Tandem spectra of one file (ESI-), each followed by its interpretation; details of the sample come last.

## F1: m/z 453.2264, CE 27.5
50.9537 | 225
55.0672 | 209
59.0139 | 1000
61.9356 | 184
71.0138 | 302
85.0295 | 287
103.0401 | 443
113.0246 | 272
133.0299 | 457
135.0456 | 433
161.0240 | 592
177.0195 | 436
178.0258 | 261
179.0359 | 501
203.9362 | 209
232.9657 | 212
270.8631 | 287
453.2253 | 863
By mass alone: 113.0246 C5H5O3-, 103.0401 C4H7O3-, 85.0295 C4H5O2-, 71.0138 C3H3O2-, 59.0139 C2H3O2-. Possible markers: 113.0246 (hexuronic acid or hexose fragment).

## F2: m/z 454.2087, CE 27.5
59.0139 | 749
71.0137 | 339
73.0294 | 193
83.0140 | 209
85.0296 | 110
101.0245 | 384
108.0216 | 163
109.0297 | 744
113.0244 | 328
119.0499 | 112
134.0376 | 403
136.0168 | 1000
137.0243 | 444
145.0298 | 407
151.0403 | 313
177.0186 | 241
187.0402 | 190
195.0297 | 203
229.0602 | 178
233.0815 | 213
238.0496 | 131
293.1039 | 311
By mass alone: 137.0243 C7H5O3-, 113.0244 C5H5O3-, 109.0297 C6H5O2-, 101.0245 C4H5O3-, 85.0296 C4H5O2-, 83.0140 C4H3O2-, 73.0294 C3H5O2-, 71.0137 C3H3O2-, 59.0139 C2H3O2-. Possible markers: 137.0243 (hydroxybenzoate), 113.0244 (hexuronic acid or hexose fragment).

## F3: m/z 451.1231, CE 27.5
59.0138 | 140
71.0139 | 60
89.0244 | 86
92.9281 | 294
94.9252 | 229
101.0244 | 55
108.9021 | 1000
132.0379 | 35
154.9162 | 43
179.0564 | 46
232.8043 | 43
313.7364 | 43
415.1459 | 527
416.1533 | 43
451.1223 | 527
By mass alone: 101.0244 C4H5O3-, 89.0244 C3H5O3-, 71.0139 C3H3O2-, 59.0138 C2H3O2-.

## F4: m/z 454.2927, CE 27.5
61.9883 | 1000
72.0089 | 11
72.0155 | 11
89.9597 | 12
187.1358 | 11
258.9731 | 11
Candidate ion formulas, none certain: C23H40N3O6-, score 0.74; C21H45NO7P-, score 0.10.

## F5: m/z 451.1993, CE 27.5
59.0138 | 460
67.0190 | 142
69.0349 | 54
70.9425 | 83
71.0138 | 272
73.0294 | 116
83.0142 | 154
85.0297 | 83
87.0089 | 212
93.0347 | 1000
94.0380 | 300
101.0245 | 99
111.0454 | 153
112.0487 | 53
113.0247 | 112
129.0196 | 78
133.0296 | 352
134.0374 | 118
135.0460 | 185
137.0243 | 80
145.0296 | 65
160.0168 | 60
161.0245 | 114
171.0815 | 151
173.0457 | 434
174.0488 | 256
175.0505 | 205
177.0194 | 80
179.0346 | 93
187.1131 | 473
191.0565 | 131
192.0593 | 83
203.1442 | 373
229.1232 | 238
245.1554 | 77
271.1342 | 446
By mass alone: 129.0196 C5H5O4-, 113.0247 C5H5O3-, 111.0454 C6H7O2-, 101.0245 C4H5O3-, 93.0347 C6H5O-, 87.0089 C3H3O3-, 85.0297 C4H5O2-, 83.0142 C4H3O2-, 73.0294 C3H5O2-, 71.0138 C3H3O2-, 69.0349 C4H5O-, 67.0190 C4H3O-, 59.0138 C2H3O2-. Possible markers: 93.0347 (phenolate).

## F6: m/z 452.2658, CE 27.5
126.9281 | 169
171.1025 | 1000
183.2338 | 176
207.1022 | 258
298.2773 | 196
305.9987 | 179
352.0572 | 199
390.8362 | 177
Tentative composition C24H38NO7-.

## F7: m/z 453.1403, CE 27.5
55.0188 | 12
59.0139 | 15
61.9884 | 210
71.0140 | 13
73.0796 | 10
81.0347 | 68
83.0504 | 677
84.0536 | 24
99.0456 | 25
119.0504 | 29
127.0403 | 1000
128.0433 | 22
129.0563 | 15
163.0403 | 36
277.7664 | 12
Tentative composition C21H25O11-. Confidence 0.81.
Peaks: 127.0403 C6H7O3-; 83.0504 C5H7O-; 81.0347 C5H5O-

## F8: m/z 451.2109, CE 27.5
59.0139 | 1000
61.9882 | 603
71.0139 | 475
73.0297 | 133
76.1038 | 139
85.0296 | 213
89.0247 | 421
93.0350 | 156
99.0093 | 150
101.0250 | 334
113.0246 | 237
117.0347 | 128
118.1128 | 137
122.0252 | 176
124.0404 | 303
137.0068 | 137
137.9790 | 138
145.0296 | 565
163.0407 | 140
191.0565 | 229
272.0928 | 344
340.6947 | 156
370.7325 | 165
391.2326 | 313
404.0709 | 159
By mass alone: 124.0404 C6H6NO2-, 113.0246 C5H5O3-, 101.0250 C4H5O3-, 99.0093 C4H3O3-, 93.0350 C6H5O-, 89.0247 C3H5O3-, 85.0296 C4H5O2-, 73.0297 C3H5O2-, 71.0139 C3H3O2-, 59.0139 C2H3O2-. Possible markers: 113.0246 (hexuronic acid or hexose fragment), 93.0350 (phenolate), 89.0247 (lactate).

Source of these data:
Source given for the study: Lygodium japonicum
MS platform: Q Exactive
Project: Reference metabolome of Lygodium japonicum, several tissues, redundant spectra removed
